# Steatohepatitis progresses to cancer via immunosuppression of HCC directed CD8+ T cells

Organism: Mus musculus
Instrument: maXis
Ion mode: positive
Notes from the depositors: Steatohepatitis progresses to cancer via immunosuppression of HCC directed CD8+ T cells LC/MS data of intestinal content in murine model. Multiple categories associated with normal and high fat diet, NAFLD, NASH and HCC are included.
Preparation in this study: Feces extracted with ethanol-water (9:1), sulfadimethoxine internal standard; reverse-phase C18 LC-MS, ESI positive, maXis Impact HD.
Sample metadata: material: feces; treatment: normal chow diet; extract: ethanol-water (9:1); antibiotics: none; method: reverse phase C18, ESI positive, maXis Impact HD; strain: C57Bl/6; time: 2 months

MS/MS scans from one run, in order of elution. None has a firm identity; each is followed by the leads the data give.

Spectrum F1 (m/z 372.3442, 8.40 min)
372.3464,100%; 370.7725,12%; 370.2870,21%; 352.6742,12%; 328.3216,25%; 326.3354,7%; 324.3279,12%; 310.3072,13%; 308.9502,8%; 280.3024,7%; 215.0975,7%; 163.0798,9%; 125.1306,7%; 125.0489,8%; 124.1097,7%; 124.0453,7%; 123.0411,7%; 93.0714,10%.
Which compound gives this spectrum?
Ion formula probably C22H46NO3+.

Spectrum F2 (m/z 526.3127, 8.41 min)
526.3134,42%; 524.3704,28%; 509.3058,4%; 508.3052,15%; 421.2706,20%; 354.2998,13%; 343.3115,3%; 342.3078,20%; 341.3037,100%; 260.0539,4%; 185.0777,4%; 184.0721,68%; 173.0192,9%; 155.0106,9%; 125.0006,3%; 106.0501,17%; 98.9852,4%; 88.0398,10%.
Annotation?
Tentatively the lipid LPS 18:0 (C24H48NO9P, [M+H]+). (p = 0.57).
Peaks: 88.0398 = C3H6NO2+; 106.0501 = C3H8NO3+; 173.0192 = C3H10O6P+; 184.0721 = C5H15NO4P+; 341.3037 = C21H41O3+ (loss of C3H8NO6P); 354.2998 = C21H40NO3+ (loss of C3H9O6P); 421.2706 = C21H42O6P+ (loss of C3H7NO3); 508.3052 = C24H47NO8P+ (loss of H2O); 526.3134 = precursor

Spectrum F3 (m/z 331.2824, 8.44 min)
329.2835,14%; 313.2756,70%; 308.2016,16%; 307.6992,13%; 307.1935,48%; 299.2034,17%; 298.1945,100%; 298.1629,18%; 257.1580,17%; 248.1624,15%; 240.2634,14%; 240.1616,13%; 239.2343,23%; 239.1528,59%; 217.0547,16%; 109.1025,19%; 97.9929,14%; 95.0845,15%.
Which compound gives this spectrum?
Ion formula probably C19H39O4+. Some main peaks are unassigned, so the spectrum may be mixed.

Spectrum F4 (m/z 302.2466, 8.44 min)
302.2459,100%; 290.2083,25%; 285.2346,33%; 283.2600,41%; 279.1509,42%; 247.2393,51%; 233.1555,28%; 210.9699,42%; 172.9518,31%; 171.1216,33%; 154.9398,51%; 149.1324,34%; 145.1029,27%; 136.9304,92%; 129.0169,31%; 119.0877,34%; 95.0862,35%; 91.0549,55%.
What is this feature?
Fragments with one fitting formula: 149.1324 C11H17+, 95.0862 C7H11+.

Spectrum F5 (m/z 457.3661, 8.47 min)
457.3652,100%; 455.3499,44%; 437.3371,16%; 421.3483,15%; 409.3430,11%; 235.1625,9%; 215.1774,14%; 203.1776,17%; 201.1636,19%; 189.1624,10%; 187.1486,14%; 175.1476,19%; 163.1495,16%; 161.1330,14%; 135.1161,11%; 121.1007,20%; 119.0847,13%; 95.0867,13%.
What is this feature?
Ion C30H49O3+, likely [M+H]+ of C30H48O3; structure open. (p = 0.84).
Peaks: 95.0867 = C7H11+; 119.0847 = C9H11+; 121.1007 = C9H13+; 135.1161 = C10H15+; 161.1330 = C12H17+; 175.1476 = C13H19+; 187.1486 = C14H19+; 189.1624 = C14H21+; 201.1636 = C15H21+; 203.1776 = C15H23+; 215.1774 = C16H23+; 409.3430 = C29H45O+ (loss of CH4O2); 421.3483 = C30H45O+ (loss of 2 H2O); 457.3652 = precursor
Chance of each structure for C30H48O3 [M+H]+: Polpunonic acid, CC1C(=O)CCC2C1(C)CCC1C2(C)CCC2(C)C3CC(C)(C(=O)O)CCC3(C)CCC12C (18%); Bryonolic acid, CC1(C(=O)O)CCC2(C)CCC3(C)C4=C(CCC3(C)C2C1)C1(C)CCC(O)C(C)(C)C1CC4 (5%); Betulinic Acid, C=C(C)C1CCC2(C(=O)O)CCC3(C)C(CCC4C5(C)CCC(O)C(C)(C)C5CCC43C)C12 (4%); Oleanolic acid, CC1(C)CCC2(C(=O)O)CCC3(C)C(=CCC4C5(C)CCC(O)C(C)(C)C5CCC43C)C2C1 (3%); something else (70%)

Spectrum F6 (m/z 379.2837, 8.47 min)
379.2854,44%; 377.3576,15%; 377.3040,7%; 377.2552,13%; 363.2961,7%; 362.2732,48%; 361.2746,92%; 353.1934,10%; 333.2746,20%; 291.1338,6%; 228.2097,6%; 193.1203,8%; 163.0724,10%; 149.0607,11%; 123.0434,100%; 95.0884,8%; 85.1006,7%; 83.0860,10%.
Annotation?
Ion C23H39O4+, likely [M+H]+ of C23H38O4; structure open. (p = 0.82).
Peaks: 83.0860 = C6H11+; 85.1006 = C6H13+; 123.0434 = C7H7O2+; 149.0607 = C9H9O2+; 193.1203 = C12H17O2+ (loss of C11H22O2); 333.2746 = C22H37O2+ (loss of CH2O2); 361.2746 = C23H37O3+ (loss of H2O); 379.2854 = precursor

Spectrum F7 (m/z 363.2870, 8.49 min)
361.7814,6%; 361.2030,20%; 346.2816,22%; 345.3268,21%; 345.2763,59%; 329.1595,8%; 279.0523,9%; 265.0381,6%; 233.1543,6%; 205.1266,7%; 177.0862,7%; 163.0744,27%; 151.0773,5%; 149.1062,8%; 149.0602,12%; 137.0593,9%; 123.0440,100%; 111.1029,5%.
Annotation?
Ion C23H39O3+, likely [M+H]+ of C23H38O3; structure open. (p = 0.73).
Peaks: 123.0440 = C7H7O2+; 137.0593 = C8H9O2+; 149.0602 = C9H9O2+; 163.0744 = C10H11O2+; 233.1543 = C15H21O2+ (loss of C8H18O); 345.2763 = C23H37O2+ (loss of H2O)
Chance of each structure for C23H38O3 [M+H]+: 2-[(Z,2R)-2-hydroxyheptadec-8-enyl]benzene-1,4-diol, CCCCCCCCC=CCCCCCC(O)Cc1cc(O)ccc1O (13%); 5-[(Z,11S)-11-hydroxyheptadec-8-enyl]benzene-1,3-diol, CCCCCCC(O)CC=CCCCCCCCc1cc(O)cc(O)c1 (9%); Hansfordiol E, CC(O)CCCCCCC=CCCCCCCCc1cc(O)cc(O)c1 (8%); Hansfordiol G, CCC(O)CCCCCC=CCCCCCCCc1cc(O)cc(O)c1 (6%); Hansfordiol B, CC(=O)CCCCCCCCCCCCCCCc1cc(O)cc(O)c1 (3%); something else (61%)

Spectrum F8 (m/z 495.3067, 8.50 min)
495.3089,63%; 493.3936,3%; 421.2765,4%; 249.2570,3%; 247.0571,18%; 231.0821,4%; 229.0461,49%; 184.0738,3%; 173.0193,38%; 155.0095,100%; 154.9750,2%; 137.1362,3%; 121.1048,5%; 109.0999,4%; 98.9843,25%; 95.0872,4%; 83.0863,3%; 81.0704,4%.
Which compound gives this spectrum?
Ion C24H48O8P+, likely [M+H]+ of C24H47O8P; structure open. Class: Glycerophospholipids. (p = 0.94).
Peaks: 81.0704 = C6H9+; 98.9843 = H4O4P+; 109.0999 = C8H13+; 155.0095 = C3H8O5P+; 173.0193 = C3H10O6P+; 495.3089 = precursor

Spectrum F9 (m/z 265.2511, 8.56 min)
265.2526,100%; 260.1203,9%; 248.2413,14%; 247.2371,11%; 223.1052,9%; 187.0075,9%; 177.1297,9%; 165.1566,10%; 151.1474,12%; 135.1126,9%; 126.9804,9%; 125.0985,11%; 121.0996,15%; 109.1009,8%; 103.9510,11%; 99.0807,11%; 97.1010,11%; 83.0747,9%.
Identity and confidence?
Ion formula C18H33O+; adduct and structure open.

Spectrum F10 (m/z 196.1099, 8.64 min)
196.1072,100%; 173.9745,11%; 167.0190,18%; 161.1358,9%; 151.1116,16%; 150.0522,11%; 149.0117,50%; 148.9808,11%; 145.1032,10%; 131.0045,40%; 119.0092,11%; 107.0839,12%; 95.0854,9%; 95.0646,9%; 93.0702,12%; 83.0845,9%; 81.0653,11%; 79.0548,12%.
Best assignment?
Fragments with one fitting formula: 95.0854 C7H11+, 93.0702 C7H9+, 79.0548 C6H7+.

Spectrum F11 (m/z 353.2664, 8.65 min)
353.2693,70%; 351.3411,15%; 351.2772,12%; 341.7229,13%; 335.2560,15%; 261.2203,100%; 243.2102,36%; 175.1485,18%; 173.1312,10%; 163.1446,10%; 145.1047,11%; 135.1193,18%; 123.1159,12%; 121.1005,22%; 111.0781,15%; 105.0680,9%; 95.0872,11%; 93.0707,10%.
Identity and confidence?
Ion C21H37O4+, likely [M+H]+ of C21H36O4; structure open. Class: Fatty Acyls. (p = 0.90).
Peaks: 93.0707 = C7H9+; 105.0680 = C8H9+; 111.0781 = C7H11O+; 121.1005 = C9H13+; 123.1159 = C9H15+; 173.1312 = C13H17+ (loss of C8H20O4); 175.1485 = C13H19+ (loss of C8H18O4); 243.2102 = C18H27+ (loss of C3H10O4); 261.2203 = C18H29O+ (loss of C3H8O3); 335.2560 = C21H35O3+ (loss of H2O); 353.2693 = precursor

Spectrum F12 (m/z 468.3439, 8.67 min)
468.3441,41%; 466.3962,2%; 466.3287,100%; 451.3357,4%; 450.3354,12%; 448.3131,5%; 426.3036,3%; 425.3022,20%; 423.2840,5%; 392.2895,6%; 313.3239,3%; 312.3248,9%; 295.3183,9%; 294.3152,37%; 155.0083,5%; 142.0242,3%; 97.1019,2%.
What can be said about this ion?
Ion formula C23H51NO6P+; adduct and structure open.

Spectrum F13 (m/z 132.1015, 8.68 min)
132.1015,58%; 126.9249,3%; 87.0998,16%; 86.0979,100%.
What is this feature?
Ion formula C6H14NO2+; adduct and structure open.

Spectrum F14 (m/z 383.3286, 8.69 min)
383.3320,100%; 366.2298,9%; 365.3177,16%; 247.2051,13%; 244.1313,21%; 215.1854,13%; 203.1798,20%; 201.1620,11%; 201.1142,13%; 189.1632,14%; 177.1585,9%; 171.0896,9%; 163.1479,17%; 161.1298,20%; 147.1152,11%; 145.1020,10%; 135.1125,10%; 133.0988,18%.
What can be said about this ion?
Ion formula probably C27H43O+.

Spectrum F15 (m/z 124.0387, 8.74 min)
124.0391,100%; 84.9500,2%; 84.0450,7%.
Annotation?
[M+H]+ of C6H5NO2; best candidate, uncertain: nicotinic acid, O=C(O)c1cccnc1. A better scan would help confirm this. (p = 0.57).
Chance of each structure for C6H5NO2 [M+H]+: nicotinic acid, O=C(O)c1cccnc1 (57%); something else (43%)

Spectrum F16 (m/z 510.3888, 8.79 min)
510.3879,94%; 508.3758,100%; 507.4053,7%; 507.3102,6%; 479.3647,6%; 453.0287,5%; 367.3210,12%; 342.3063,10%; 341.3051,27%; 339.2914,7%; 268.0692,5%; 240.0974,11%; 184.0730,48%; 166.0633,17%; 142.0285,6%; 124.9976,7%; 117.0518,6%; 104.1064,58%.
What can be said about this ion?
Ion formula C26H57NO6P+; adduct and structure open. (p = 1.00).
Peaks: 104.1064 = C5H14NO+; 124.9976 = C2H6O4P+; 240.0974 = C8H19NO5P+; 341.3051 = C21H41O3+ (loss of C5H16NO3P); 367.3210 = C23H43O3+ (loss of C3H14NO3P); 510.3879 = precursor

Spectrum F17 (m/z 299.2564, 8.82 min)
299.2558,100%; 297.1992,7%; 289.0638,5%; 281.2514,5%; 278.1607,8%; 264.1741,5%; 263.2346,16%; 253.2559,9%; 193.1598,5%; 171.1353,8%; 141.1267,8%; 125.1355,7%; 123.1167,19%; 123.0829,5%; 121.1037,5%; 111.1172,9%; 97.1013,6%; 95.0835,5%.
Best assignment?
Ion formula probably C18H35O3+.

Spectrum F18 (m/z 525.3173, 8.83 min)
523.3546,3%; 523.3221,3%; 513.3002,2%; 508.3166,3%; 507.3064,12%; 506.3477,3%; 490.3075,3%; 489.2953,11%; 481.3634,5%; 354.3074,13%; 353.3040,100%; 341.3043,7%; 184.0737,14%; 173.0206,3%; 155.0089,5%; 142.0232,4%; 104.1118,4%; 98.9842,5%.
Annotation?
Tentatively the lipid LPG 19:1 (C25H49O9P, [M+H]+). (p = 0.57).
Peaks: 98.9842 = H4O4P+; 155.0089 = C3H8O5P+; 341.3043 = C21H41O3+ (loss of C4H9O6P); 353.3040 = C22H41O3+ (loss of C3H9O6P); 489.2953 = C25H46O7P+ (loss of 2 H2O); 507.3064 = C25H48O8P+ (loss of H2O)

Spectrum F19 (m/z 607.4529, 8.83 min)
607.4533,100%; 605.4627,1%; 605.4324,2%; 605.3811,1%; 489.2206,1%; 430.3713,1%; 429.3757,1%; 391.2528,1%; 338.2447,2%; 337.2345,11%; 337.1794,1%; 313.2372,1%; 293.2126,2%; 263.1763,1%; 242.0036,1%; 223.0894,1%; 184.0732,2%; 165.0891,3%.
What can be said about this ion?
Ion formula probably C34H64NaO7+.
Peaks: 293.2126 = C18H29O3+; 313.2372 = C18H33O4+; 607.4533 = precursor

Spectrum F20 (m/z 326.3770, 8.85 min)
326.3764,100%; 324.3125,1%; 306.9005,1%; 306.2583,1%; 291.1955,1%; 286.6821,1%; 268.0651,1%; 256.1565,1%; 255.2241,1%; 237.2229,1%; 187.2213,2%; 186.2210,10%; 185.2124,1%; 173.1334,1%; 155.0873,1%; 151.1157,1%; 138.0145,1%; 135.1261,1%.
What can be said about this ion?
Tentatively Didecyl-dimethylammonium, CCCCCCCCCC[N+](C)(C)CCCCCCCCCC or a related isomer (C22H48N, [M]+). (p = 0.58).
Peaks: 186.2210 = C12H28N+ (loss of C10H20); 326.3764 = precursor
Chance of each structure for C22H48N [M]+: Didecyl-dimethylammonium, CCCCCCCCCC[N+](C)(C)CCCCCCCCCC (58%); something else (42%)

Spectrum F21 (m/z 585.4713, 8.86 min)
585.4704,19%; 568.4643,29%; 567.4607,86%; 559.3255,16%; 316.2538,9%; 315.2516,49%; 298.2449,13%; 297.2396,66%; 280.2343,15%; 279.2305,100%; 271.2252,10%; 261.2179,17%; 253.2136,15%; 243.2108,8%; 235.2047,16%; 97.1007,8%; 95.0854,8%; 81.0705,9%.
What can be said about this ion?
Ion formula probably C34H65O7+.
Peaks: 81.0705 = C6H9+; 95.0854 = C7H11+; 97.1007 = C7H13+; 235.2047 = C16H27O+; 243.2108 = C18H27+; 253.2136 = C16H29O2+; 261.2179 = C18H29O+; 271.2252 = C16H31O3+; 279.2305 = C18H31O2+; 297.2396 = C18H33O3+; 315.2516 = C18H35O4+; 567.4607 = C34H63O6+ (loss of H2O); 585.4704 = precursor

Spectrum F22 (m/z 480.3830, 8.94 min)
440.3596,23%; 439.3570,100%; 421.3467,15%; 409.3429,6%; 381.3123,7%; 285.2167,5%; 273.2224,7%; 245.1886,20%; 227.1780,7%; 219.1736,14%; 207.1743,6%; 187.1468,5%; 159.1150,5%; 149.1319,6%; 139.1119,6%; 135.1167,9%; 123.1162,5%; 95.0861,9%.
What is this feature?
Candidate ion formulas, none certain: C32H50NO2+, score 0.69. Assuming C32H50NO2+: main product ions: 439.3570 C30H47O2+, 421.3467 C30H45O+, 409.3429 C29H45O+, 381.3123 C27H41O+, 285.2167 C20H29O+, 273.2224 C19H29O+, 245.1886 C17H25O+, 227.1780 C17H23+, 219.1736 C15H23O+, 207.1743 C14H23O+, 187.1468 C14H19+, 159.1150 C12H15+, 149.1319 C11H17+, 139.1119 C9H15O+, 135.1167 C10H15+, 123.1162 C9H15+, 95.0861 C7H11+.

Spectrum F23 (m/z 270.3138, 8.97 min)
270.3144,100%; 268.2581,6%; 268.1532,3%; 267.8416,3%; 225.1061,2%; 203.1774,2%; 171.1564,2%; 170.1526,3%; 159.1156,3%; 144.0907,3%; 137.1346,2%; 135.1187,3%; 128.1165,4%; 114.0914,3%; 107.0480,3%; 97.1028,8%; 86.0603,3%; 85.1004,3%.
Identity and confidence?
Ion formula probably C18H40N+. A better scan would help confirm this.

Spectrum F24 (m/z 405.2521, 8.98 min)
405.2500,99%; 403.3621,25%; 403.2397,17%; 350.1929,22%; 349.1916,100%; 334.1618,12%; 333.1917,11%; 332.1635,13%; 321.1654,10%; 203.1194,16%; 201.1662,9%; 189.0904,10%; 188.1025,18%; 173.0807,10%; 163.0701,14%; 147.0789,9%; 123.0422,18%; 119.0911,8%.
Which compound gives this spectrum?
Ion formula probably C26H33N2O2+. A better scan would help confirm this. (p = 0.74).
Peaks: 123.0422 = C7H7O2+; 147.0789 = C10H11O+; 189.0904 = C12H13O2+; 332.1635 = C22H22NO2+ (loss of C4H11N); 333.1917 = C22H25N2O+ (loss of C4H8O); 349.1916 = C22H25N2O2+ (loss of C4H8); 405.2500 = precursor

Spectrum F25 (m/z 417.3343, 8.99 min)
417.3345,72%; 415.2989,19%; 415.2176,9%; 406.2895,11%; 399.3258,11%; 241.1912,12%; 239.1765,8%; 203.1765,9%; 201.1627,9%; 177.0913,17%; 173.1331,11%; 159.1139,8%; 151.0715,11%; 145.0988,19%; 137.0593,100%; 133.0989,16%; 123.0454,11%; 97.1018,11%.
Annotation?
Ion formula probably C27H45O3+. (p = 0.88).
Peaks: 97.1018 = C7H13+; 133.0989 = C10H13+; 137.0593 = C8H9O2+; 145.0988 = C11H13+; 173.1331 = C13H17+; 177.0913 = C11H13O2+; 201.1627 = C15H21+; 203.1765 = C15H23+; 241.1912 = C18H25+ (loss of C9H20O3); 399.3258 = C27H43O2+ (loss of H2O); 417.3345 = precursor
